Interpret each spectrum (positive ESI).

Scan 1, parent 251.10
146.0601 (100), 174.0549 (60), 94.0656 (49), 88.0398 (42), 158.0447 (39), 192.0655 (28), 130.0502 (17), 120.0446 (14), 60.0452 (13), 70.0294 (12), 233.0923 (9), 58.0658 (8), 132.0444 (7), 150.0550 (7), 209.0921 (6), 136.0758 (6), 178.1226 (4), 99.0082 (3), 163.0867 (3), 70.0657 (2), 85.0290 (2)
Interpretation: Formula: undetermined. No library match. Eluted at 1.9 min.

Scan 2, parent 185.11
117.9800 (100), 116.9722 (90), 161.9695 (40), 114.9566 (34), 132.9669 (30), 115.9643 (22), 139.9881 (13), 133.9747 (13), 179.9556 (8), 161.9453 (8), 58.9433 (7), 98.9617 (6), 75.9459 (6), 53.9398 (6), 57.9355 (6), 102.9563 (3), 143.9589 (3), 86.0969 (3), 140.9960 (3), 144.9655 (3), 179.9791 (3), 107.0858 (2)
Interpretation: Likely inorganic or metal-containing ion. Eluted at 2.3 min.

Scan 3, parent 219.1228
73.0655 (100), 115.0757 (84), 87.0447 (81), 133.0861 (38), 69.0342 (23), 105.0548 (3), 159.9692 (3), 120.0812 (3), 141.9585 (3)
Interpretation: Formula: undetermined. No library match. Eluted at 2.5 min.

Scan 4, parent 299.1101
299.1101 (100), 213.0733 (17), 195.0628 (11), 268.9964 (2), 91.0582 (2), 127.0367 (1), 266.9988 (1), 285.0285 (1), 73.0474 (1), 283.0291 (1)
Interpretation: Formula: undetermined. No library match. Eluted at 2.3 min.

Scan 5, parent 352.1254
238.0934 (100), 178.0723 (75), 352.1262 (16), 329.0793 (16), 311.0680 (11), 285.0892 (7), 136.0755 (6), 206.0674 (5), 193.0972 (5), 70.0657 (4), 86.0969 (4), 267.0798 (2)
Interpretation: Formula: undetermined. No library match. Eluted at 2.0 min.

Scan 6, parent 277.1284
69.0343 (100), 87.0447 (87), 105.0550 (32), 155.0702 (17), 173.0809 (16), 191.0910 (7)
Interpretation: Formula: undetermined. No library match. Eluted at 2.3 min.

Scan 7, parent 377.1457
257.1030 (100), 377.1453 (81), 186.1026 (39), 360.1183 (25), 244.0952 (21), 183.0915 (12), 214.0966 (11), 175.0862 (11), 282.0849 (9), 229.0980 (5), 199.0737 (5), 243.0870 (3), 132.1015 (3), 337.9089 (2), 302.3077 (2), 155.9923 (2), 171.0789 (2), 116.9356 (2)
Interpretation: Formula: undetermined. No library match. Eluted at 2.3 min.

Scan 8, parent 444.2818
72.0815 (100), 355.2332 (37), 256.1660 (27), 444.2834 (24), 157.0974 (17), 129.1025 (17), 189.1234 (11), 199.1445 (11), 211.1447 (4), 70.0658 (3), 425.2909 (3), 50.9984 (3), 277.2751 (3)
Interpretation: Formula: undetermined. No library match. Eluted at 1.9 min.

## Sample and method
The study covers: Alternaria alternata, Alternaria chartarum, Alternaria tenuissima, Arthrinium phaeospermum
Mass spectrometer: Q Exactive Plus
Preparation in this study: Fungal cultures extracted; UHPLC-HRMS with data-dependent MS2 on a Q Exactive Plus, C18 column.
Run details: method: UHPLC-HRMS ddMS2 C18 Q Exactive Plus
Project: environmental fungi dataset 01
